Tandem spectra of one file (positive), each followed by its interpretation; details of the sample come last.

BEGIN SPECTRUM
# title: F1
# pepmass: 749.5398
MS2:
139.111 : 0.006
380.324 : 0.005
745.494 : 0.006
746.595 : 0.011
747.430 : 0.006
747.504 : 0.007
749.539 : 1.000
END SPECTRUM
Best ion formula, uncertain: C38H78NaO12+. This ion alone may not settle the call. Retention 459 s.

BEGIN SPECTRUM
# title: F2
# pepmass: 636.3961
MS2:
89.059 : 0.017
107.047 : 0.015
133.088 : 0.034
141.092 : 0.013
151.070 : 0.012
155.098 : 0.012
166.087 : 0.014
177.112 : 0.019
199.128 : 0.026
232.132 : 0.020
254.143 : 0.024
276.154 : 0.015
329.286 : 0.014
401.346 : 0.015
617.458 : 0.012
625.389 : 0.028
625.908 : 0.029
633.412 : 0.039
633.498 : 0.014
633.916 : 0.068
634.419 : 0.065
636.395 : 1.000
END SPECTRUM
By mass alone: 89.059 C4H9O2+. Often a marker: 89.059 (polyethylene glycol unit); isomers are possible. Retention 455 s.

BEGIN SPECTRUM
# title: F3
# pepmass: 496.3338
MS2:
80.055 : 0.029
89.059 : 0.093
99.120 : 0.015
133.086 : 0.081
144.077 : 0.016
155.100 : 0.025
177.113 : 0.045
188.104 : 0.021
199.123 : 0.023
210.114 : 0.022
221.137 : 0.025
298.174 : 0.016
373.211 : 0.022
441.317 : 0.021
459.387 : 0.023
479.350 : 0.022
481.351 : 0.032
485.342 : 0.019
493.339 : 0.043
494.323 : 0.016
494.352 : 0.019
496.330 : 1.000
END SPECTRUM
By mass alone: 133.086 C6H13O3+, 89.059 C4H9O2+. Often a marker: 133.086 (polyethylene glycol unit), 89.059 (polyethylene glycol unit); isomers are possible. Retention 452 s.

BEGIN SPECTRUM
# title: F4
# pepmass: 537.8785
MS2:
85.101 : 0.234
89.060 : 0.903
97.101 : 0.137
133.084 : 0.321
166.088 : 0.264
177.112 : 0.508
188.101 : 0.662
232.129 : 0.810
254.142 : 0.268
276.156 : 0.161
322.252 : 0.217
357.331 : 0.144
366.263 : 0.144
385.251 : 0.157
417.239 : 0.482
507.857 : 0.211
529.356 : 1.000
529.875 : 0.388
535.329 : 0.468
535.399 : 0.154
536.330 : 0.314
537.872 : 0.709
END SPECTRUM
By mass alone: 97.101 C7H13+, 89.060 C4H9O2+, 85.101 C6H13+. Often a marker: 89.060 (polyethylene glycol unit); isomers are possible. Retention 451 s.

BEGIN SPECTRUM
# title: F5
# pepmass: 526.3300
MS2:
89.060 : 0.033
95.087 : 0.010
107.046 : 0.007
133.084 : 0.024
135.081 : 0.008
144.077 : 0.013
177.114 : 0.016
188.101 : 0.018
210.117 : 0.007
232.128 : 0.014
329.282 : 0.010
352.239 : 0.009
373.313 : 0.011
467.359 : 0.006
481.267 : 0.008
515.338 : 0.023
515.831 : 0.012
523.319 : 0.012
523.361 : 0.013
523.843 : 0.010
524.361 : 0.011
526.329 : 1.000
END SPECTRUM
By mass alone: 89.060 C4H9O2+. Often a marker: 89.060 (polyethylene glycol unit); isomers are possible. Retention 461 s.

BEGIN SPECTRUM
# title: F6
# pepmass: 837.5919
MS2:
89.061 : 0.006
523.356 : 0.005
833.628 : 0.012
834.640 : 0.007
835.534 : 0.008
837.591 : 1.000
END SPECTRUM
Best ion formula, uncertain: C42H86NaO14+. This ion alone may not settle the call. Retention 457 s.

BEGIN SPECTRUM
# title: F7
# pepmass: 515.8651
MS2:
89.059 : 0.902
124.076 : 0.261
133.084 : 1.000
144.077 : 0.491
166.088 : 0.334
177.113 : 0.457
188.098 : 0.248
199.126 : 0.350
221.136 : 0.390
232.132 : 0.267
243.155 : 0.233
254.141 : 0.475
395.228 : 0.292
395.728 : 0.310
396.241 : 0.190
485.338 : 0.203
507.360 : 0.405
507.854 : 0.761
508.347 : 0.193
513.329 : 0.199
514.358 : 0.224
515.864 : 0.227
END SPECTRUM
By mass alone: 124.076 C7H10NO+, 89.059 C4H9O2+. Often a marker: 89.059 (polyethylene glycol unit); isomers are possible. Retention 451 s.

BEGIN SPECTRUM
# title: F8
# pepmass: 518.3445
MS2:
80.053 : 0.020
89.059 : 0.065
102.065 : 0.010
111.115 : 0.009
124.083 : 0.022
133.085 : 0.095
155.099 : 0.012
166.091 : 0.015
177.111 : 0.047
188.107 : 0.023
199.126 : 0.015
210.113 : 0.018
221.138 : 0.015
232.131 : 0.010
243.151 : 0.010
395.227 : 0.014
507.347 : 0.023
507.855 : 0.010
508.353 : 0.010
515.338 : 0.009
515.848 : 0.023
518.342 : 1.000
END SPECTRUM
By mass alone: 89.059 C4H9O2+. Often a marker: 89.059 (polyethylene glycol unit); isomers are possible. Retention 451 s.

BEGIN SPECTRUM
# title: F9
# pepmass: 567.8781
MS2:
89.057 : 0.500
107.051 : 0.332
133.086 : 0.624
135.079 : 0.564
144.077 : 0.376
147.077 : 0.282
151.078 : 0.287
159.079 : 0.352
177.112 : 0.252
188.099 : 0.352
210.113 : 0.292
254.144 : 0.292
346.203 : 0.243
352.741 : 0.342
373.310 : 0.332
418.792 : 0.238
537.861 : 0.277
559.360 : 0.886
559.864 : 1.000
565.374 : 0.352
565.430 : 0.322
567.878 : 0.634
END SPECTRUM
By mass alone: 144.077 C5H10N3O2+, 133.086 C6H13O3+. Often a marker: 133.086 (polyethylene glycol unit); isomers are possible. Retention 460 s.

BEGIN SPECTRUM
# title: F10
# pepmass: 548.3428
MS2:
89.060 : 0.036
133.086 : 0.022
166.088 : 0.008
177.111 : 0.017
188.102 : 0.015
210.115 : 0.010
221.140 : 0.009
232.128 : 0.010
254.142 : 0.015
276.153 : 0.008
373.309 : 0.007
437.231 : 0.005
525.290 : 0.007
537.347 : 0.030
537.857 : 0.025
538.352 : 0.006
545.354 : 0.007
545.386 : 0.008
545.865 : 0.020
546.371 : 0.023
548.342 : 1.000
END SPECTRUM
By mass alone: 133.086 C6H13O3+, 89.060 C4H9O2+. Often a marker: 133.086 (polyethylene glycol unit), 89.060 (polyethylene glycol unit); isomers are possible. Retention 460 s.

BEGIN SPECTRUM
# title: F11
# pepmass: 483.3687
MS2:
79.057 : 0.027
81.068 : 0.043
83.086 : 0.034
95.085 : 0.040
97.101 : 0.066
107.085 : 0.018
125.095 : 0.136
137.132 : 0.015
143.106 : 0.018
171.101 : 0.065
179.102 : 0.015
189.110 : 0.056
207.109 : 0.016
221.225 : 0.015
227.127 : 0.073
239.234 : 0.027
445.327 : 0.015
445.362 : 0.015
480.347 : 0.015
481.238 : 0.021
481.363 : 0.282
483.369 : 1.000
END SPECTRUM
Best ion formula, uncertain: C28H51O6+. A better scan would help confirm this. Retention 457 s.

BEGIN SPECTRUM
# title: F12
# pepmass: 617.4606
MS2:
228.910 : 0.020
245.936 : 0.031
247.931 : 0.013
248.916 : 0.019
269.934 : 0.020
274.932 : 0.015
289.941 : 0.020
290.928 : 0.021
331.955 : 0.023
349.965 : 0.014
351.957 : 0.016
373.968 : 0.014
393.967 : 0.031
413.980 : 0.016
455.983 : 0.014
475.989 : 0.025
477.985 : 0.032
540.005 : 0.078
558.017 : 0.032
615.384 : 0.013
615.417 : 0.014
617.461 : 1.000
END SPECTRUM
Best ion formula, uncertain: C32H66NaO9+. This ion alone may not settle the call. Retention 462 s.

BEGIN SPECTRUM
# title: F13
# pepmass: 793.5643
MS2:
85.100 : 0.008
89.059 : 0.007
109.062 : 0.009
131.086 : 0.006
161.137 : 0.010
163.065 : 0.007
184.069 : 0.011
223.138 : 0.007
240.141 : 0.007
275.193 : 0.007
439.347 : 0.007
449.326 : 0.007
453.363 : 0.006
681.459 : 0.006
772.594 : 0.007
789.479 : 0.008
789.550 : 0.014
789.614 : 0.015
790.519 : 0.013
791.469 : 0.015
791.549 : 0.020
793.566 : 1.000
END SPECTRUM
Best ion formula, uncertain: C40H82NaO13+. This ion alone may not settle the call. Retention 459 s.

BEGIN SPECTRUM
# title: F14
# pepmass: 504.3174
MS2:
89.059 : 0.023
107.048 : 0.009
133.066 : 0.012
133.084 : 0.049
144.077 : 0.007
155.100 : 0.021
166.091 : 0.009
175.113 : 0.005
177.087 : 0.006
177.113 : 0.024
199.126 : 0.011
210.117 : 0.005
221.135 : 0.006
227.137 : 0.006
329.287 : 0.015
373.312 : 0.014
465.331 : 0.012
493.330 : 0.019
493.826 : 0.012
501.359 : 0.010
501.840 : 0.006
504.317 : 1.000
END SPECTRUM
Best ion formula, uncertain: C25H46NO9+. A better scan would help confirm this. Retention 462 s.

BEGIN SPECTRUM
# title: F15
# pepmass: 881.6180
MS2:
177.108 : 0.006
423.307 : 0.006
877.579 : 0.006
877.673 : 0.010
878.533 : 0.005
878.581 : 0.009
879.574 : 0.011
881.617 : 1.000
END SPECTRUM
The ion is C44H90NaO15+. This ion alone may not settle the call. Retention 454 s.

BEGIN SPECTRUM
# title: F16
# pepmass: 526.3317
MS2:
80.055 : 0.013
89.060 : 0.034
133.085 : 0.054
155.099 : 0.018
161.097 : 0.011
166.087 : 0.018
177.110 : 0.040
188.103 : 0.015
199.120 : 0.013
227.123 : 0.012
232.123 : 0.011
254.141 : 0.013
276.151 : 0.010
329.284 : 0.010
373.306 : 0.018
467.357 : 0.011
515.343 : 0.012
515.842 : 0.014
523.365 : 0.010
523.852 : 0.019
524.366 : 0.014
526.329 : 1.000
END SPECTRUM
By mass alone: 89.060 C4H9O2+. Often a marker: 89.060 (polyethylene glycol unit); isomers are possible. Retention 460 s.

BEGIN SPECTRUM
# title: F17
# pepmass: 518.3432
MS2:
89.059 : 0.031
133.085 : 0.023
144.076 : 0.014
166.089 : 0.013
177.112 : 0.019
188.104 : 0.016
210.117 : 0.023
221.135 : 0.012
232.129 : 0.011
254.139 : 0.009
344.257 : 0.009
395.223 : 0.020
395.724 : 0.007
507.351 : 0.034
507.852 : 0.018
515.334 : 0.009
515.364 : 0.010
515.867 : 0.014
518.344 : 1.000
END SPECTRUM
By mass alone: 144.076 C5H10N3O2+, 89.059 C4H9O2+. Often a marker: 89.059 (polyethylene glycol unit); isomers are possible. Retention 451 s.

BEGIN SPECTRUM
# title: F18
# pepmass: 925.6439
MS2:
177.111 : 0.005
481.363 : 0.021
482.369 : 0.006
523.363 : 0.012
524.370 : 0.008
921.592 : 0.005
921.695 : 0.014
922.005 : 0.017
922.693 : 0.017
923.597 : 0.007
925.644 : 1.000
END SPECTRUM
Best ion formula, uncertain: C46H94NaO16+. This ion alone may not settle the call. Retention 453 s.

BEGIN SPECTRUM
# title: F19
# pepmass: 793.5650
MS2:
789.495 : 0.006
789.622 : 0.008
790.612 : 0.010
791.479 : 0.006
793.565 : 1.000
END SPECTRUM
Best ion formula, uncertain: C40H82NaO13+. This ion alone may not settle the call. Retention 458 s.

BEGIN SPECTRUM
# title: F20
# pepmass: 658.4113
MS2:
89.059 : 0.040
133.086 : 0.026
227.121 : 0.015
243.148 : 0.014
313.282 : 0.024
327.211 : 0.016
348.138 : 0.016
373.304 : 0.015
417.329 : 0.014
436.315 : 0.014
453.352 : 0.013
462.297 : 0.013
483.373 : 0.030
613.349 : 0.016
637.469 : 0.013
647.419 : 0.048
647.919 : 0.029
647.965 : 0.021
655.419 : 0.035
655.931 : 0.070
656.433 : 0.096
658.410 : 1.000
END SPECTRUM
By mass alone: 133.086 C6H13O3+, 89.059 C4H9O2+. Often a marker: 133.086 (polyethylene glycol unit), 89.059 (polyethylene glycol unit); isomers are possible. Retention 454 s.

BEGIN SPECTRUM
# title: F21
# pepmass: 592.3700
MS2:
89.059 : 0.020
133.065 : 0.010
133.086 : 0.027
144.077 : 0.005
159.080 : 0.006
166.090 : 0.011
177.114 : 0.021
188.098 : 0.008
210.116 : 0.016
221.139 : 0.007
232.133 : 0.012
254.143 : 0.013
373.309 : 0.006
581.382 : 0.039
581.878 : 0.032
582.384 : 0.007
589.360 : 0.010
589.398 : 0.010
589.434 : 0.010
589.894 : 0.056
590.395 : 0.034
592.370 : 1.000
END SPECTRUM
By mass alone: 133.086 C6H13O3+, 89.059 C4H9O2+. Often a marker: 133.086 (polyethylene glycol unit), 89.059 (polyethylene glycol unit); isomers are possible. Retention 457 s.

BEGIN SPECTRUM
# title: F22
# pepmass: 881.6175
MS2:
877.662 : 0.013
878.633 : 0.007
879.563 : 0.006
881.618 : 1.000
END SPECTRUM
Best ion formula, uncertain: C44H90NaO15+. This ion alone may not settle the call. Retention 455 s.
